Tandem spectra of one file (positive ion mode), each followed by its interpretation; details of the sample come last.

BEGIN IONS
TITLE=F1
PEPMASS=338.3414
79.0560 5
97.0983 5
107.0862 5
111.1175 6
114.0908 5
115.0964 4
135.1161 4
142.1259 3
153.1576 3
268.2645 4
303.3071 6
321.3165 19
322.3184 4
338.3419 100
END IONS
Probably FA 22:1 amide, C22H43NO, as [M+H]+. Eluted at 8.4 min.

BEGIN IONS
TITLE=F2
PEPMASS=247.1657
80.9456 8
107.0585 5
124.0109 5
124.0867 100 C6H10N3+ (C6H9N3 lost)
125.0870 17
145.0818 5
148.0461 5
148.0864 9 C8H10N3+ (C4H9N3 lost)
165.1115 10
166.1154 9
168.0670 5
171.0757 6
194.0682 6
206.1090 5
END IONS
The ion is C12H19N6+. A better scan would help confirm this. Estimated probability 0.96. Eluted at 9.5 min.

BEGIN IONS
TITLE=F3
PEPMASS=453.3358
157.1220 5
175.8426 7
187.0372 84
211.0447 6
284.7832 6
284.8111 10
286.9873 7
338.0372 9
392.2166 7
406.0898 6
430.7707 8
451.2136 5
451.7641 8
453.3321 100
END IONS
The ion is C30H45O3+. A better scan would help confirm this. Eluted at 9.2 min.

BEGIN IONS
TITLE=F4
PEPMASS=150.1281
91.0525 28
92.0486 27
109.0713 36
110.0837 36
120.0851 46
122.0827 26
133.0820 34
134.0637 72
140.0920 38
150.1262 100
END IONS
Ion formula probably C10H16N+. Eluted at 9.7 min.

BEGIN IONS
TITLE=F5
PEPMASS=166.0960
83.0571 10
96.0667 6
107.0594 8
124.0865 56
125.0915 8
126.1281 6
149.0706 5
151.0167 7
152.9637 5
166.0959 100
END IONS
Tentative formulas, best first: C6H13N3NaO+ 0.09. By mass alone: 107.0594 C6H7N2+. Eluted at 7.6 min.

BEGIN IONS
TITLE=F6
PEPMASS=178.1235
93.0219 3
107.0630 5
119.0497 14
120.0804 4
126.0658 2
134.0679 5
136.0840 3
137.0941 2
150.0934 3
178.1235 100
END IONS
Ion formula probably C11H16NO+. A better scan would help confirm this. Eluted at 9.5 min.

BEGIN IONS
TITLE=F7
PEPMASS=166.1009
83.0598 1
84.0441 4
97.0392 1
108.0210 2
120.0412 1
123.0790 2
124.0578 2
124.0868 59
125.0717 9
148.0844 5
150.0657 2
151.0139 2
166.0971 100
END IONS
Unassigned. Eluted at 9.2 min.

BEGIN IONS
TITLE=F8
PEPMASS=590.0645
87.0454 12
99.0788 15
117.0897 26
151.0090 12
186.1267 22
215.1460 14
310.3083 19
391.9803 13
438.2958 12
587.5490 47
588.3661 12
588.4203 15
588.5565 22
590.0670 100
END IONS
Likely inorganic or metal-containing ion. A better scan would help confirm this. Estimated probability 0.68. Eluted at 8.9 min.

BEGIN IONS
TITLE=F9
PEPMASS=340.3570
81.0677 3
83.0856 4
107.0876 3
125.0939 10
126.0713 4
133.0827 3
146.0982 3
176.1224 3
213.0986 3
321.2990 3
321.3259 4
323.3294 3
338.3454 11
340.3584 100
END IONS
Ion formula probably C22H46NO+. A better scan would help confirm this. Eluted at 8.9 min.

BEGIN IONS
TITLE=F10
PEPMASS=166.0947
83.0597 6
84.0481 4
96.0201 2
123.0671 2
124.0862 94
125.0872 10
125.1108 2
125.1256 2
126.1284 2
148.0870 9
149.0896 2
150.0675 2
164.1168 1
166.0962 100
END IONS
Ion formula probably C10H13O2+. The selected precursor is its M+1 isotope peak. Eluted at 9.3 min.

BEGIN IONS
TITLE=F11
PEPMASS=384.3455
85.1003 6 C6H13+
97.0982 6
111.1151 7
143.9745 8
163.1537 9
313.0953 6
321.3066 8
338.3412 100 C22H44NO+ (CH2O2 lost)
339.3472 23
340.3457 8
341.8095 8
359.2341 6
359.3528 6
368.3329 4
END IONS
Ion formula probably C23H46NO3+. Estimated probability 0.85. Eluted at 7.7 min.

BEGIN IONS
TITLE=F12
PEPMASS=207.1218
83.0604 14 C4H7N2+ (C6H8N2O lost)
84.0430 5
124.0484 6
124.0895 10
125.0696 11
148.0844 21
149.0597 5
149.0890 12
150.0658 15 C7H8N3O+ (C3H7N lost)
165.1135 67 C8H13N4+ (C2H2O lost)
166.0967 13 C8H12N3O+ (C2H3N lost)
166.1201 7 C8H14N4+•
189.0846 6
207.1245 100 precursor
END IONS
Ion C10H15N4O+, likely [M+H]+ of C10H14N4O; structure open. Estimated probability 0.79. Eluted at 9.3 min.

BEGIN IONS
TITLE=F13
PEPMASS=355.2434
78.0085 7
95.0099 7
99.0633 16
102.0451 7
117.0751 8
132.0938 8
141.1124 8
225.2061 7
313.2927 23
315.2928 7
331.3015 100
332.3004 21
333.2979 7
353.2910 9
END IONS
By mass alone: 141.1124 C6H13N4+. Eluted at 8.1 min.

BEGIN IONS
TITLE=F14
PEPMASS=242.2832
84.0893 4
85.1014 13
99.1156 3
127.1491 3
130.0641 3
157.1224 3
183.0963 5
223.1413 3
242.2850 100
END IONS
The ion is C16H36N+. Eluted at 8.8 min.

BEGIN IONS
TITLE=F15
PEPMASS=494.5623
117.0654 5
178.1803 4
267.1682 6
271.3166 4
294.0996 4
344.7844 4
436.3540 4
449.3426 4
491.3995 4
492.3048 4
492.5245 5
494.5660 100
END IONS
Ion formula probably C34H72N+. A better scan would help confirm this. Eluted at 8.0 min.

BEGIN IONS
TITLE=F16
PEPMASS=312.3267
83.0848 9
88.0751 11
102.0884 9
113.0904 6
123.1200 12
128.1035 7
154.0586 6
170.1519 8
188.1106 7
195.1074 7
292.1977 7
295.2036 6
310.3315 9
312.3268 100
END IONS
Ion formula probably C20H42NO+. A better scan would help confirm this. Eluted at 8.3 min.

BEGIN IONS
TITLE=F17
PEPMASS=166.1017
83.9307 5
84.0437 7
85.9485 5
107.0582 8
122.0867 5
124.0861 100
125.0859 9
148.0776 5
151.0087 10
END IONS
No annotation. Eluted at 8.5 min.

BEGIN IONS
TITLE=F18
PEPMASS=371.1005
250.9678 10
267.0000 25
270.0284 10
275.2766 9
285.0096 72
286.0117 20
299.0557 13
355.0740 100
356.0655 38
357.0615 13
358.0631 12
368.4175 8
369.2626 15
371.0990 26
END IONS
Likely siloxane background ion. Estimated probability 0.95. Eluted at 8.1 min.

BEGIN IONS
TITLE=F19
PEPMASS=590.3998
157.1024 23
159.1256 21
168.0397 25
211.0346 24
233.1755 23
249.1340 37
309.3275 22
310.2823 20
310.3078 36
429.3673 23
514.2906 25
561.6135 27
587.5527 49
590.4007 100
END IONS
Ion formula probably C32H57NNaO7+. Another ion of the same compound would help confirm this. Eluted at 8.9 min.

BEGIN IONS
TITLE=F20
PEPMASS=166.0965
83.0587 4
84.0437 6 C4H6NO+ (C4H6N2 lost)
84.0636 1
119.0730 1
123.0871 3
124.0859 48 C6H10N3+ (C2H2O lost)
125.0717 6 C6H9N2O+ (C2H3N lost)
126.0565 1
126.9494 1
142.9657 1
148.0592 1
148.0889 2
149.0784 1
166.0975 100 precursor
END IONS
Ion C8H12N3O+, likely [M+H]+ of C8H11N3O; structure open. Estimated probability 0.89. Eluted at 9.1 min.
Possible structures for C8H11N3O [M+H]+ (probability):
- CC(=O)Nc1ccc(C)c(N)n1 (in silico) 0.08
- CC(=O)Nc1cc(C)cc(N)n1 (in silico) 0.04
- CC(=O)Nc1nc(N)ccc1C (in silico) 0.03
- something else 0.85

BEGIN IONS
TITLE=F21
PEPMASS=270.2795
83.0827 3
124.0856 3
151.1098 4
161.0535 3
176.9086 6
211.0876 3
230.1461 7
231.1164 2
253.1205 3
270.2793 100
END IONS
Ion formula probably C17H36NO+. A better scan would help confirm this. Eluted at 7.6 min.

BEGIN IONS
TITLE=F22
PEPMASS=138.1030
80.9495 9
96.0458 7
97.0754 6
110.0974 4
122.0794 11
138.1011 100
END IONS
Ion formula probably C7H12N3+. Eluted at 9.5 min.

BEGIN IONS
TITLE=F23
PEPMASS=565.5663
281.2948 12 C18H37N2+
282.2792 63 C18H36NO+
283.2820 13
284.2974 2
299.3064 11 C18H39N2O+
300.3064 4
309.3258 15 C20H41N2+
310.3107 62 C20H40NO+
311.3139 12
312.3190 2
327.3359 8 C20H43N2O+
328.3422 4
563.3780 3
565.5674 100 precursor
END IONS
[M+H]+ of C36H72N2O2; probably N-[2-(hexadecanoylamino)ethyl]octadecanamide, CCCCCCCCCCCCCCCCCC(=O)NCCNC(=O)CCCCCCCCCCCCCCC or a near isomer. Class: Fatty Acyls. Estimated probability 0.73. Eluted at 9.1 min.
Possible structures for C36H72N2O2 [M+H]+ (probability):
- N-[2-(hexadecanoylamino)ethyl]octadecanamide, CCCCCCCCCCCCCCCCCC(=O)NCCNC(=O)CCCCCCCCCCCCCCC 0.73
- something else 0.27

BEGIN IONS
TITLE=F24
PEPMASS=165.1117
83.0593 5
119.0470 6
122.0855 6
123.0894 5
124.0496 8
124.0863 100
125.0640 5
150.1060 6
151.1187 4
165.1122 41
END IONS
By mass alone: 124.0863 C6H10N3+. Eluted at 9.0 min.

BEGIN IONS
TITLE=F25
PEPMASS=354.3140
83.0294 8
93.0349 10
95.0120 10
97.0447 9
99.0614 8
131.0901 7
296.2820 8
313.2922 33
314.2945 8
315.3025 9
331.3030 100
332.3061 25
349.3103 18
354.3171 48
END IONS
By mass alone: 95.0120 C5H3O2+. Eluted at 8.3 min.

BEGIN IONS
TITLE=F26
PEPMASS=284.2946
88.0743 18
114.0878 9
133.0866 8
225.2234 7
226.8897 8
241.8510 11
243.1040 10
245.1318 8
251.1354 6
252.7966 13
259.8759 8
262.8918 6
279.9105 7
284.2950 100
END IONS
The ion is C18H38NO+. Eluted at 7.7 min.

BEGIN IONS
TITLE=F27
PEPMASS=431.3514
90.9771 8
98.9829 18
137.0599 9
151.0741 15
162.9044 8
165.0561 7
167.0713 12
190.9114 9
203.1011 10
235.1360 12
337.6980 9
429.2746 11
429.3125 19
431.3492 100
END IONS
Ion formula probably C28H47O3+. Eluted at 9.2 min.

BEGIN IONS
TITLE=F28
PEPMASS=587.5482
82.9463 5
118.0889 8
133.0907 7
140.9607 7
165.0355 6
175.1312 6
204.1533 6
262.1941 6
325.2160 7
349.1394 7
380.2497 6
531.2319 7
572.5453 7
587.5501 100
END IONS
Ion formula probably C36H72N2NaO2+. Another ion of the same compound would help confirm this. Eluted at 9.0 min.

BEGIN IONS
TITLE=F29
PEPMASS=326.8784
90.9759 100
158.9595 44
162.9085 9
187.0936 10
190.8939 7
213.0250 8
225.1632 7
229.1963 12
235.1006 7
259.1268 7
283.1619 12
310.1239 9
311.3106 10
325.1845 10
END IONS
Likely salt cluster ion: C2H4O4Cl2F3Na3K+. A better scan would help confirm this. Estimated probability 0.86. Eluted at 9.7 min.

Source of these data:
Instrument: maXis
Study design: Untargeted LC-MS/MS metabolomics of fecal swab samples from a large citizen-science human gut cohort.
Sample metadata: run type: blank
Study: AmericanGut3K dataset
